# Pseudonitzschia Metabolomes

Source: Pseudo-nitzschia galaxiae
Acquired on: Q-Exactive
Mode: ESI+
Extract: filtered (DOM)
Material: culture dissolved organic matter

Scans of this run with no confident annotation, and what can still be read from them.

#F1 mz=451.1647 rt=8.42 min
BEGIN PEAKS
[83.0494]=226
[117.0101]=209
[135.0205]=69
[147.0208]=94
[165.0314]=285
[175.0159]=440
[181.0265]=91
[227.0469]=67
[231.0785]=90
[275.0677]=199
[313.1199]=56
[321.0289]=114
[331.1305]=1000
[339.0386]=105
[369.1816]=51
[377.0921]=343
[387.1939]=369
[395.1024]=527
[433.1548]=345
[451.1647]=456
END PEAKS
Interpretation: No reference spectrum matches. Formula candidates: C19H33O8P2+ (100% of fragment height); C24H29NaO5P+ (100% of fragment height). If right, neutral C19H32O8P2, [M+H]+. Assuming C19H33O8P2+: fragment formulas: 433.1548 C19H31O7P2+, 395.1024 C15H25O8P2+, 175.0159 C6H8O4P+. Mass differences fit H2O to 433.1548, C4H8 to 395.1024.

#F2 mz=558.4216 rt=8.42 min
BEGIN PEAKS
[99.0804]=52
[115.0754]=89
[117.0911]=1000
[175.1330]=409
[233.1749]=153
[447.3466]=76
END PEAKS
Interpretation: Fragment formulas: 233.1749 C12H25O4+, 175.1330 C9H19O3+, 117.0911 C6H13O2+. [M+NH4]+ of C27H56O10; best candidate, uncertain: PPG (9), CC(O)COC(C)COC(C)COC(C)COC(C)COC(C)COC(C)COC(C)COC(C)CO. Class: Organooxygen compounds. Confidence 0.67.
Structure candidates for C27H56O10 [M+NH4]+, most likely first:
- PPG (9), CC(O)COC(C)COC(C)COC(C)COC(C)COC(C)COC(C)COC(C)COC(C)CO 67%
- other 33%

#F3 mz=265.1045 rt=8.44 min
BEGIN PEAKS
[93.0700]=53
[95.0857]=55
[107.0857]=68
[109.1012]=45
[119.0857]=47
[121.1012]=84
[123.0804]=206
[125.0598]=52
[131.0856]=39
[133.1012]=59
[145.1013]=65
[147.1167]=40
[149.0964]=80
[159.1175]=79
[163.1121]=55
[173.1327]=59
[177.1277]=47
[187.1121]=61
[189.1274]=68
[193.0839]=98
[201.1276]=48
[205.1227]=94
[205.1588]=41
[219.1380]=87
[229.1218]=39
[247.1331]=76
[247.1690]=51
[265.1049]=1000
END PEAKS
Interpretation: Assigned ions: 193.0839 C9H14NaO3+, 149.0964 C10H13O+, 145.1013 C11H13+, 123.0804 C8H11O+, 121.1012 C9H13+, 107.0857 C8H11+. C12H18NaO5+; most likely C12H18O5 as [M+Na]+. No structure assigned. Confidence 0.82.

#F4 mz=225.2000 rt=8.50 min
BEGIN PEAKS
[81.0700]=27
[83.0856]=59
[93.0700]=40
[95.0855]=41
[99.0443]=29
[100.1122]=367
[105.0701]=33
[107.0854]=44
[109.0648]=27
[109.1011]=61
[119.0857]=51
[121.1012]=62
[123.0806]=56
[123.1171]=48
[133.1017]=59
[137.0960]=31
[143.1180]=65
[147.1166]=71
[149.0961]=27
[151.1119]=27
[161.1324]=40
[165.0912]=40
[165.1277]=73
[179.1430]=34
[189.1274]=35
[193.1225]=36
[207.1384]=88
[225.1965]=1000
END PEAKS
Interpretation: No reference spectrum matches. No confident formula.

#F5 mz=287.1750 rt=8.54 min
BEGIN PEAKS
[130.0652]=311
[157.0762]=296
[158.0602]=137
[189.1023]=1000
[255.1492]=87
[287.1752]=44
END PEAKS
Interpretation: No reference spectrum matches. Formula candidates: C17H23N2O2+ (100% of fragment height). If right, neutral C17H22N2O2, [M+H]+. Assuming C17H23N2O2+: assigned ions: 189.1023 C11H13N2O+, 130.0652 C9H8N+.

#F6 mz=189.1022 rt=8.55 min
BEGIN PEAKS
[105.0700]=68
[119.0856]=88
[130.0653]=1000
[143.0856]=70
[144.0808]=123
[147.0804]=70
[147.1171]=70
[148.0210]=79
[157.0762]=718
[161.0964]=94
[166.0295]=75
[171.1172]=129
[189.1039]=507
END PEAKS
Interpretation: Fragment formulas: 157.0762 C10H9N2+, 147.0804 C10H11O+, 144.0808 C10H10N+, 130.0653 C9H8N+, 119.0856 C9H11+, 105.0700 C8H9+. C11H13N2O+; most likely C11H12N2O as [M+H]+. No structure assigned. Confidence 0.74.

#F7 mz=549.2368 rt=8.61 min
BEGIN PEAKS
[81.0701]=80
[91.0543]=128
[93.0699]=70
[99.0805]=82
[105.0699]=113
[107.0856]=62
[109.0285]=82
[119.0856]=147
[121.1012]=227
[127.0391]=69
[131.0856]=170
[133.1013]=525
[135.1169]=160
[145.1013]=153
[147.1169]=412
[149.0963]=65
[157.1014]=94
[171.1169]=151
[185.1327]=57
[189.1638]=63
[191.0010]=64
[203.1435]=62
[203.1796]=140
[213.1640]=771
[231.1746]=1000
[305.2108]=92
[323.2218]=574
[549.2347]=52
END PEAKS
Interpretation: A weak lead: SQMG 16:4, C25H40O11S, [M+H]+. Confidence 0.68.

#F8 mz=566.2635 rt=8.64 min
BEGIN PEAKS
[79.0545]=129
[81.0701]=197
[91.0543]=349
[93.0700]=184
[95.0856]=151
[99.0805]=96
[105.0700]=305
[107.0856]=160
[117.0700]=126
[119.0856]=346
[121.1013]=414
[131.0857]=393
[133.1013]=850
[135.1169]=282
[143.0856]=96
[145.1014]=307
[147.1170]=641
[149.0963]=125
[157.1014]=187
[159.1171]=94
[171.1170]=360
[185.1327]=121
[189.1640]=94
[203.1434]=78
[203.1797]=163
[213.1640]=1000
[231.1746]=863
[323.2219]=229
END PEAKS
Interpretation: Fragment formulas: 231.1746 C16H23O+, 213.1640 C16H21+, 147.1170 C11H15+, 133.1013 C10H13+. A weak lead: SQMG 16:4, C25H40O11S, [M+NH4]+. Confidence 0.56.

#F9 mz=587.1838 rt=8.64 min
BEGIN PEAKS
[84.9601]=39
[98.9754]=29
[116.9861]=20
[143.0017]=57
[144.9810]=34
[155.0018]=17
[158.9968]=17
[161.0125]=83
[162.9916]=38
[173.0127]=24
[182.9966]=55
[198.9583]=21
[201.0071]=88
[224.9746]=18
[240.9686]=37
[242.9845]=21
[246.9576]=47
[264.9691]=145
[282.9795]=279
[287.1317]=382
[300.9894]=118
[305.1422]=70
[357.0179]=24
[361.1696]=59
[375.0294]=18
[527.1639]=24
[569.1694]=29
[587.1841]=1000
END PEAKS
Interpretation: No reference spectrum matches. Formula candidates: C24H35N4O9S2+ (93% of fragment height).

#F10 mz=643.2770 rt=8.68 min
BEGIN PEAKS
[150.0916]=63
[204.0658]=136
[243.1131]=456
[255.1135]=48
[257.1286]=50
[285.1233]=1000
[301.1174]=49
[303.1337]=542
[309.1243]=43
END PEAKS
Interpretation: Fragment formulas: 303.1337 C16H19N2O4+, 285.1233 C16H17N2O3+, 257.1286 C15H17N2O2+, 243.1131 C14H15N2O2+, 204.0658 C11H10NO3+, 150.0916 C9H12NO+. Tentative composition C35H39N4O8+. Class: Tetrapyrroles and derivatives. Confidence 0.84.

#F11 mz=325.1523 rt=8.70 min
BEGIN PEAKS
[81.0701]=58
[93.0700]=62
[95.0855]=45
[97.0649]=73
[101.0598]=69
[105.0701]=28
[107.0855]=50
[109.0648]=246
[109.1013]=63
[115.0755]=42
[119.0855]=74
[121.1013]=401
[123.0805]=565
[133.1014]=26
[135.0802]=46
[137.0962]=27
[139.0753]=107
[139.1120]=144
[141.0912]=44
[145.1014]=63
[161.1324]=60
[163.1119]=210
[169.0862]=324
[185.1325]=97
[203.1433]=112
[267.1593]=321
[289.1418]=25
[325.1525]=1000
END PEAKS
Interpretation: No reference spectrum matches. No confident formula. Small ions: 163.1119 C11H15O+, 139.1120 C9H15O+, 123.0805 C8H11O+, 121.1013 C9H13+, 119.0855 C9H11+, 109.0648 C7H9O+, 101.0598 C5H9O2+, 97.0649 C6H9O+.

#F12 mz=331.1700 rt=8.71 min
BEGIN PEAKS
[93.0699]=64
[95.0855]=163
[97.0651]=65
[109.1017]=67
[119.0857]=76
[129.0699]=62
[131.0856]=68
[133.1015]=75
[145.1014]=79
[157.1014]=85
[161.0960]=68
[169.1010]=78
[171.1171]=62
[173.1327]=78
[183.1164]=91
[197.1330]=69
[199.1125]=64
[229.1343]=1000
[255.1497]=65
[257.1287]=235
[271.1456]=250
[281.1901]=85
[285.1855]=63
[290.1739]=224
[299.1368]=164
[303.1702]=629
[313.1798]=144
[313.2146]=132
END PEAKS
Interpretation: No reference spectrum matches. No confident formula. Small ions: 173.1327 C13H17+, 169.1010 C13H13+, 157.1014 C12H13+, 145.1014 C11H13+, 133.1015 C10H13+, 131.0856 C10H11+, 119.0857 C9H11+, 95.0855 C7H11+.

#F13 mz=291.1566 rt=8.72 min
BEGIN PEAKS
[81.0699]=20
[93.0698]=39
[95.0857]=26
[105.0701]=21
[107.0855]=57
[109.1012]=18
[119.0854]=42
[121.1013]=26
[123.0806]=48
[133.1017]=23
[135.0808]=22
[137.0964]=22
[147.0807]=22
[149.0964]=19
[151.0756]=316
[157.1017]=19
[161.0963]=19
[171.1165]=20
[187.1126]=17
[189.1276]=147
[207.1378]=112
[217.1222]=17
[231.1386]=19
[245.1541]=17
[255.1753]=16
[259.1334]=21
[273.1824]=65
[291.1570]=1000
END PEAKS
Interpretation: Assigned ions: 189.1276 C13H17O+, 151.0756 C9H11O2+. C15H24NaO4+; most likely C15H24O4 as [M+Na]+. No structure assigned. Confidence 0.80.

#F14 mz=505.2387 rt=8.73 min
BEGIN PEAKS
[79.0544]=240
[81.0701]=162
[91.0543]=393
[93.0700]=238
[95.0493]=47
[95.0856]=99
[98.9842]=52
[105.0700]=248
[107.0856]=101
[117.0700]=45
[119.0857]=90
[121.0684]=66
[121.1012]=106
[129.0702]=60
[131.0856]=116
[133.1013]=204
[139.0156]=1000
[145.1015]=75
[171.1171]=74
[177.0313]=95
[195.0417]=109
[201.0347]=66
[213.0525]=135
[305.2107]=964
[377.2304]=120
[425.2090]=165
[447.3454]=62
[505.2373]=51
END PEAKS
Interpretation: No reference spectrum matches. No confident formula. Small ions: 133.1013 C10H13+, 131.0856 C10H11+, 121.1012 C9H13+, 105.0700 C8H9+, 93.0700 C7H9+, 91.0543 C7H7+, 81.0701 C6H9+, 79.0544 C6H7+.

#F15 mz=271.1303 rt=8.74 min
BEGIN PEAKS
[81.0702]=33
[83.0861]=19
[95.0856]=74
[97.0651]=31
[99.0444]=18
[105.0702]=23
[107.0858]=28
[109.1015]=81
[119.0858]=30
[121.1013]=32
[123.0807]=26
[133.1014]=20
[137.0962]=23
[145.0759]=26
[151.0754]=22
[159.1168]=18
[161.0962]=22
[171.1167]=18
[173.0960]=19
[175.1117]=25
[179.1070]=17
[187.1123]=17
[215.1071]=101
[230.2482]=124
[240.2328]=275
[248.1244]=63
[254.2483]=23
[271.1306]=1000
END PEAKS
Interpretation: Tentative composition C15H20NaO3+. Another ion of the same compound would help confirm this.
